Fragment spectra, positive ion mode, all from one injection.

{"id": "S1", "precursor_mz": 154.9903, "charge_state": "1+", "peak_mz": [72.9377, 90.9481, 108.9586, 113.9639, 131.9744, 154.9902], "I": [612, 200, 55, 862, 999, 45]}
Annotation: Reads as inorganic or metal-containing ion. Eluted at 4.1 min.

{"id": "S2", "precursor_mz": 188.1281, "charge_state": "1+", "peak_mz": [55.0550, 67.0549, 79.0547, 83.0861, 97.1016, 107.0859, 124.1123, 125.0963, 135.0806, 142.1227, 153.0910, 170.1176, 171.1016, 188.1267], "I": [58, 71, 69, 152, 289, 317, 154, 419, 259, 257, 188, 999, 52, 151], "ion": ["C4H7+ loss of C5H11NO3", "C5H7+ loss of C4H11NO3", "C6H7+ loss of C3H11NO3", "C6H11+ loss of C3H7NO3", "C7H13+ loss of C2H5NO3", "C8H11+ loss of CH7NO3", "C8H14N+ loss of CH2O2 + H2O", "C8H13O+ loss of CH5NO2", "C9H11O+ loss of 2 H2O + NH3", "C8H16NO+ loss of CH2O2", "C9H13O2+ loss of H2O + NH3", "C9H16NO2+ loss of H2O", "C9H15O3+ loss of NH3", "C9H18NO3+ precursor"]}
Annotation: [M+H]+ of C9H17NO3; best candidate, uncertain: 9-amino-9-oxononanoic acid, NC(=O)CCCCCCCC(=O)O. Eluted at 4.1 min.
Structure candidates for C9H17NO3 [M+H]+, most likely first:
9-amino-9-oxononanoic acid, NC(=O)CCCCCCCC(=O)O, p=0.52
8-amino-7-oxononanoic acid, CC(N)C(=O)CCCCCC(=O)O, p=0.07
8-amino-2-methyl-8-oxooctanoic acid, CC(CCCCCC(N)=O)C(=O)O, p=0.05
other, p=0.36

{"id": "S3", "precursor_mz": 171.1492, "charge_state": "1+", "peak_mz": [55.0550, 72.0450, 83.0860, 88.9531, 89.0714, 97.0080, 97.0652, 106.9635, 111.0444, 120.0239, 124.9740, 148.0182, 153.0912, 171.1494], "I": [58, 422, 142, 177, 624, 165, 59, 58, 55, 96, 61, 279, 54, 999], "ion": ["C4H7+ loss of C5H12N2O", "C3H6NO+ loss of C6H13N", "C6H11+ loss of C3H8N2O", "", "C3H9N2O+ loss of C6H10", "", "C6H9O+ loss of C3H10N2", "", "", "", "", "", "", "C9H19N2O+ precursor"]}
Annotation: C9H19N2O+; most likely C9H18N2O as [M+H]+. No structure assigned. Eluted at 4.2 min.
Structure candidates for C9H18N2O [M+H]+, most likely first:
3-Cyclohexyl-1,1-dimethylurea, CN(C)C(=O)NC1CCCCC1, p=0.50
other, p=0.50

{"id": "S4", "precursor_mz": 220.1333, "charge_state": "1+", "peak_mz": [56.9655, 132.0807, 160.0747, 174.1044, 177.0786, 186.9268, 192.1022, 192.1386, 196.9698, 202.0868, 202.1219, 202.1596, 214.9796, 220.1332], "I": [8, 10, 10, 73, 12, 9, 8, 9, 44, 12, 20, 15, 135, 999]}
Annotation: Best ion formula, uncertain: C13H18NO2+. Eluted at 4.2 min.

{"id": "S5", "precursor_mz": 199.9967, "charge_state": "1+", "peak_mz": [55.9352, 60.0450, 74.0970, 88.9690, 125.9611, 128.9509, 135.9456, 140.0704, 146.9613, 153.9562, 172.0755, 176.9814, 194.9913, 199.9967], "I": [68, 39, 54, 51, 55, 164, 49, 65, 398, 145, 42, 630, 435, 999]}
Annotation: Reads as iron adduct ion (FeC2H9N4O2Na+). Eluted at 4.2 min.

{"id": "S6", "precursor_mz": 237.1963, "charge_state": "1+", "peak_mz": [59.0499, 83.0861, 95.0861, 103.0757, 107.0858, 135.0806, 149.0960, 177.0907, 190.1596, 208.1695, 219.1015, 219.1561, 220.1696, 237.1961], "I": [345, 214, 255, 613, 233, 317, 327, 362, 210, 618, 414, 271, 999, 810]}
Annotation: Losses from the precursor: NH3 to 220.1696. Fragments with one fitting formula: 149.0960 C10H13O+, 135.0806 C9H11O+, 107.0858 C8H11+, 95.0861 C7H11+, 83.0861 C6H11+. Formula: undetermined. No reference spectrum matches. Eluted at 4.4 min.

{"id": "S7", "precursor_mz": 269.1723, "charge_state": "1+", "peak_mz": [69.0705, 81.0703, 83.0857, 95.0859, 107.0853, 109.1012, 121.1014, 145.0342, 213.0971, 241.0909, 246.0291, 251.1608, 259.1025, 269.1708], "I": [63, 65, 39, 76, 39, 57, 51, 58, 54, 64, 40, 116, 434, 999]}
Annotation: Fragments with one fitting formula: 83.0857 C6H11+, 69.0705 C5H9+. Formula: undetermined. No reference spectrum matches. Eluted at 4.4 min.

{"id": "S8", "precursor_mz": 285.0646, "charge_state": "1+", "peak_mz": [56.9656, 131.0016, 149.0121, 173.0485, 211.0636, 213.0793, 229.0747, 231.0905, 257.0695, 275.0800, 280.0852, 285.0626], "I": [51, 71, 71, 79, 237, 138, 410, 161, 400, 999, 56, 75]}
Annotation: Reads as metal adduct ion. Eluted at 4.4 min.

{"id": "S9", "precursor_mz": 208.1698, "charge_state": "1+", "peak_mz": [84.9602, 107.0859, 112.0762, 120.0811, 135.1165, 163.1482, 173.1326, 174.9850, 184.9693, 190.0855, 190.1590, 191.1430, 202.9620, 208.1696], "I": [86, 37, 40, 63, 35, 58, 38, 97, 430, 37, 441, 234, 59, 999], "ion": ["", "C8H11+ loss of C5H11NO", "C6H10NO+ loss of C7H12", "C8H10N+ loss of C5H12O", "C10H15+ loss of C3H7NO", "C12H19+ loss of CH3NO", "C13H17+ loss of H2O + NH3", "", "", "", "C13H20N+ loss of H2O", "C13H19O+ loss of NH3", "", "C13H22NO+ precursor"]}
Annotation: Best ion formula, uncertain: C13H22NO+. Eluted at 4.4 min.

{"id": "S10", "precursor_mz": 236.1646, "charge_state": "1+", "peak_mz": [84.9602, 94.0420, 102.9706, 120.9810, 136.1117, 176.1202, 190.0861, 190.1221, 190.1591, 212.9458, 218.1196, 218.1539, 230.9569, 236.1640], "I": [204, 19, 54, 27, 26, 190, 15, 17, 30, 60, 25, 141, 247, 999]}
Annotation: Ion formula C14H22NO2+; adduct and structure open. This scan alone may not settle the call. Eluted at 4.5 min.

{"id": "S11", "precursor_mz": 442.2287, "charge_state": "1+", "peak_mz": [97.1014, 125.0962, 189.1122, 227.1277, 245.1383], "I": [93, 194, 418, 844, 999], "ion": ["C7H13+", "C8H13O+", "C9H17O4+", "C12H19O4+", "C12H21O5+ loss of C6H15NO6"]}
Annotation: Tentatively the lipid MGMG 9:1;O2 (C18H32O11, [M+NH4]+). Eluted at 4.5 min.

{"id": "S12", "precursor_mz": 407.1914, "charge_state": "1+", "peak_mz": [61.0292, 69.0340, 73.0290, 83.0860, 85.0288, 91.0395, 97.0288, 97.1017, 107.0859, 125.0962, 127.0390, 189.1123, 227.1274, 245.1384], "I": [266, 149, 127, 137, 318, 305, 251, 362, 125, 650, 165, 999, 288, 613], "ion": ["C2H5O2+", "C4H5O+", "C3H5O2+", "C6H11+", "C4H5O2+", "C3H7O3+", "C5H5O2+", "C7H13+", "C8H11+", "C8H13O+", "C6H7O3+", "C9H17O4+", "", "C12H21O5+ loss of C6H10O5"]}
Annotation: Tentatively the lipid MGMG 9:1;O2 (C18H32O11, [M+H-H2O]+). Eluted at 4.5 min.

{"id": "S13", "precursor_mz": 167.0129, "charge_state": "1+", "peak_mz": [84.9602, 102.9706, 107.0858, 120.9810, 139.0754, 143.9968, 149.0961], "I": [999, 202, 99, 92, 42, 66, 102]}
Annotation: Reads as calcium adduct ion (CaC5H7N2O2+). Eluted at 4.5 min.

{"id": "S14", "precursor_mz": 262.1802, "charge_state": "1+", "peak_mz": [84.9601, 186.1280, 216.1746, 226.1588, 238.9454, 244.1696, 262.1804], "I": [60, 47, 54, 65, 50, 999, 600], "ion": ["", "C13H16N+ loss of C3H8O2", "C15H22N+ loss of CH2O2", "C16H20N+ loss of 2 H2O", "", "C16H22NO+ loss of H2O", "C16H24NO2+ precursor"]}
Annotation: C16H24NO2+; most likely C16H23NO2 as [M+H]+. No structure assigned. Eluted at 4.5 min.

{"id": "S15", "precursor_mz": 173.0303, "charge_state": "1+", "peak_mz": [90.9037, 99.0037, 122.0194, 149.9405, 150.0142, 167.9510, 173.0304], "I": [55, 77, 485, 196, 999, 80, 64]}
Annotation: Reads as inorganic or metal-containing ion. This scan alone may not settle the call. Eluted at 4.6 min.

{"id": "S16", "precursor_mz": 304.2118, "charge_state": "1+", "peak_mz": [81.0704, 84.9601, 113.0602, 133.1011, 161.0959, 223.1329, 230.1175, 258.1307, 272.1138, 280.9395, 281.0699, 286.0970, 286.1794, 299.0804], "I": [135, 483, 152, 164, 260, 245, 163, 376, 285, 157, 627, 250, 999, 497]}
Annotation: Best ion formula, uncertain: C15H30NO5+. The call may need more than this one scan. Eluted at 4.6 min.

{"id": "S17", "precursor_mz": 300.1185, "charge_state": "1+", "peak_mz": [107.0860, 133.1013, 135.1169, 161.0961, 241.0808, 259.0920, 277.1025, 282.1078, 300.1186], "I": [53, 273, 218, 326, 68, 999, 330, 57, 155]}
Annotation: Fragments with one fitting formula: 161.0961 C11H13O+, 133.1013 C10H13+, 107.0860 C8H11+. Formula: undetermined. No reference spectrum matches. Eluted at 4.6 min.

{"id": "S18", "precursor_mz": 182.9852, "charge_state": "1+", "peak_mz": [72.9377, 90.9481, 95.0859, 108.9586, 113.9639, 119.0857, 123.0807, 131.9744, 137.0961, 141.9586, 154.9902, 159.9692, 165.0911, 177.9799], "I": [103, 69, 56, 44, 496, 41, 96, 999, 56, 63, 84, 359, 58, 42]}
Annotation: Reads as inorganic or metal-containing ion. This scan alone may not settle the call. Eluted at 4.6 min.

{"id": "S19", "precursor_mz": 207.0993, "charge_state": "1+", "peak_mz": [119.0858, 121.1014, 123.0806, 133.1014, 147.0806, 147.1171, 149.0963, 161.0961, 161.1322, 165.1274, 179.1430, 189.0909, 189.1258, 207.0992], "I": [94, 77, 76, 65, 99, 101, 104, 81, 72, 66, 67, 63, 82, 999], "ion": ["C9H11+ loss of CH5NaO3", "C9H13+ loss of CH3NaO3", "C8H11O+ loss of C2H5NaO2", "C10H13+ loss of H3NaO3", "C10H11O+ loss of H5NaO2", "", "C10H13O+ loss of H3NaO2", "", "", "", "", "", "", "C10H16NaO3+ precursor"]}
Annotation: Best ion formula, uncertain: C10H16NaO3+. Eluted at 4.6 min.

{"id": "S20", "precursor_mz": 261.1599, "charge_state": "1+", "peak_mz": [229.1335, 232.9324, 261.1598], "I": [999, 45, 326], "ion": ["C14H17N2O+ loss of CH4O", "", "C15H21N2O2+ precursor"]}
Annotation: C15H21N2O2+; most likely C15H20N2O2 as [M+H]+. No structure assigned. Eluted at 4.6 min.

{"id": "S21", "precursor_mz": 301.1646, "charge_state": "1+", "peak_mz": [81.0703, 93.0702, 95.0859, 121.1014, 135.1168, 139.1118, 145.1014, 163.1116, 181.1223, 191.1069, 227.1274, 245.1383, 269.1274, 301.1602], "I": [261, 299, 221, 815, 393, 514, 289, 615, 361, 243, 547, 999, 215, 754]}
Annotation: Losses from the precursor: C6H10O5 to 139.1118, C6H12O6 to 121.1014. Fragments with one fitting formula: 139.1118 C9H15O+, 135.1168 C10H15+, 121.1014 C9H13+, 95.0859 C7H11+, 93.0702 C7H9+, 81.0703 C6H9+. Formula: undetermined. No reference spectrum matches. Eluted at 4.7 min.

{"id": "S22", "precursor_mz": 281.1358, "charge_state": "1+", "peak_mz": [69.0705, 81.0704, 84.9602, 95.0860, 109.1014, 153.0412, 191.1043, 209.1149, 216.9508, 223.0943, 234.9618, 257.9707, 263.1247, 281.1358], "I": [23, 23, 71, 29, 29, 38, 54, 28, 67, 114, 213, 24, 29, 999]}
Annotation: Fragments with one fitting formula: 109.1014 C8H13+, 95.0860 C7H11+, 81.0704 C6H9+, 69.0705 C5H9+. Formula: undetermined. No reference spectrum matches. Eluted at 4.7 min.

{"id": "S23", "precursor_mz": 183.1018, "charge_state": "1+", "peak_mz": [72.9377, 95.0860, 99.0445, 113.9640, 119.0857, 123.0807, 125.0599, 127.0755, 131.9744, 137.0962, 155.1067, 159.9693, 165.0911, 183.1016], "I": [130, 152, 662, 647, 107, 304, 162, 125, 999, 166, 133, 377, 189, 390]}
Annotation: Best ion formula, uncertain: C10H15O3+. Eluted at 4.8 min.

{"id": "S24", "precursor_mz": 392.1470, "charge_state": "1+", "peak_mz": [181.0634, 203.0701, 211.0750, 250.1237, 268.1335, 290.1152, 310.1437, 310.1775, 332.1255, 392.1469], "I": [10, 24, 16, 9, 44, 63, 203, 13, 114, 999], "ion": ["C11H10NaO+", "C12H11O3+ loss of C9H12NNaO2", "C14H11O2+ loss of C7H12NNaO3", "C17H16NO+ loss of C4H7NaO4", "C17H18NO2+ loss of C4H5NaO3", "C17H17NNaO2+ loss of C4H6O3", "C19H20NO3+ loss of C2H3NaO2", "", "", "C21H23NNaO5+ precursor"]}
Annotation: Likely Diacetylmorphine (Heroin), CC(=O)Oc1ccc2c3c1OC1C(OC(C)=O)C=CC4C(C2)N(C)CCC341 (C21H23NO5, [M+Na]+). Class: Morphinans. Eluted at 4.8 min.
Structure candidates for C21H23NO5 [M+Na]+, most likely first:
Diacetylmorphine (Heroin), CC(=O)Oc1ccc2c3c1OC1C(OC(C)=O)C=CC4C(C2)N(C)CCC341, p=0.81
CC(=O)OC12CCC(=O)C3Oc4c(C)ccc5c4C31CCN(C(C)=O)C2C5, p=0.06
COc1ccc2c3c1OC1C(OC(C)=O)=CCC4C(C2)N(C(C)=O)CCC314, p=0.03
other, p=0.10

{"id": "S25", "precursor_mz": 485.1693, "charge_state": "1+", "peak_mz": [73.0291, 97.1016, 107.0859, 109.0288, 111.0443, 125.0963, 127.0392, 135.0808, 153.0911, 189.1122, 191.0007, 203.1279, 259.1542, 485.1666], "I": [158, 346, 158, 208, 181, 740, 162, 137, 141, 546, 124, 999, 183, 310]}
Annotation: Fragments with one fitting formula: 135.0808 C9H11O+, 127.0392 C6H7O3+, 125.0963 C8H13O+, 111.0443 C6H7O2+, 109.0288 C6H5O2+, 107.0859 C8H11+, 97.1016 C7H13+, 73.0291 C3H5O2+. Formula: undetermined. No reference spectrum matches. Eluted at 4.9 min.

{"id": "S26", "precursor_mz": 520.2067, "charge_state": "1+", "peak_mz": [70.0126, 97.1017, 107.0859, 125.0965, 135.0804, 153.0911, 189.1124, 203.1281, 227.1275, 245.1384, 259.1541, 485.1702], "I": [68, 77, 40, 269, 74, 60, 183, 406, 205, 76, 999, 141], "ion": ["", "C7H13+", "C8H11+", "C8H13O+", "C9H11O+", "C9H13O2+", "C9H17O4+", "C10H19O4+", "C12H19O4+", "C12H21O5+", "C13H23O5+", "C19H33O12S+ loss of H2O + NH3"]}
Annotation: C19H38NO13S+; most likely C19H34O13S as [M+NH4]+. No structure assigned. Eluted at 4.9 min.
Structure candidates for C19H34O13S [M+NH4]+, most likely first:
COC(=O)CCCCCCCC(=O)OCC(O)COC1OC(CS(=O)(=O)O)C(O)C(O)C1O (in silico), p=0.15
COC(=O)CCCCCCCC(=O)OCC(CO)OC1OC(CS(=O)(=O)O)C(O)C(O)C1O (in silico), p=0.03
other, p=0.82

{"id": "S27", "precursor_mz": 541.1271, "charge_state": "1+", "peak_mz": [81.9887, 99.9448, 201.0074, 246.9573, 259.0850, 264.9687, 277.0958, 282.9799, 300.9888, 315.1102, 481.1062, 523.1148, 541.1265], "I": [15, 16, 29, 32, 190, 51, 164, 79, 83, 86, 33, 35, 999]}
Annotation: Losses from the precursor: C2H4O2 to 481.1062. Ranked ion formulas (unconfirmed): C18H29N4O11S2+ 0.18. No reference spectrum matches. Eluted at 4.9 min.

{"id": "S28", "precursor_mz": 229.1913, "charge_state": "1+", "peak_mz": [87.0811, 100.0761, 109.1015, 115.0757, 115.1233, 197.1649, 229.1912], "I": [41, 325, 70, 236, 999, 74, 608], "ion": ["C5H11O+ loss of C7H14N2O", "C5H10NO+ loss of C7H15NO", "C8H13+ loss of C4H12N2O2", "C6H11O2+ loss of C6H14N2", "C6H15N2+ loss of C6H10O2", "C11H21N2O+ loss of CH4O", "C12H25N2O2+ precursor"]}
Annotation: C12H25N2O2+; most likely C12H24N2O2 as [M+H]+. No structure assigned. Eluted at 5.0 min.

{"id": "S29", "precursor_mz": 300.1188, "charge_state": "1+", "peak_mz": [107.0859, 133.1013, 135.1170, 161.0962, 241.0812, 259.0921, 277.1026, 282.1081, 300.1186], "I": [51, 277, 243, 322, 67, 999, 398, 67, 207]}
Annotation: Fragments with one fitting formula: 161.0962 C11H13O+, 135.1170 C10H15+, 133.1013 C10H13+, 107.0859 C8H11+. Formula: undetermined. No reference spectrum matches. Eluted at 5.0 min.

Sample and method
Source given for the study: environmental samples
Study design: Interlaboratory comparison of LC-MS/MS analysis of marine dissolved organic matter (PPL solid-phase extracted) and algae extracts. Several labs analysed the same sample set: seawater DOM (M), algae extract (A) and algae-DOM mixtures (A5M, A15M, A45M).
Method: laboratory 7
Extract: PPL solid-phase extraction
Material: algae extract
Dataset: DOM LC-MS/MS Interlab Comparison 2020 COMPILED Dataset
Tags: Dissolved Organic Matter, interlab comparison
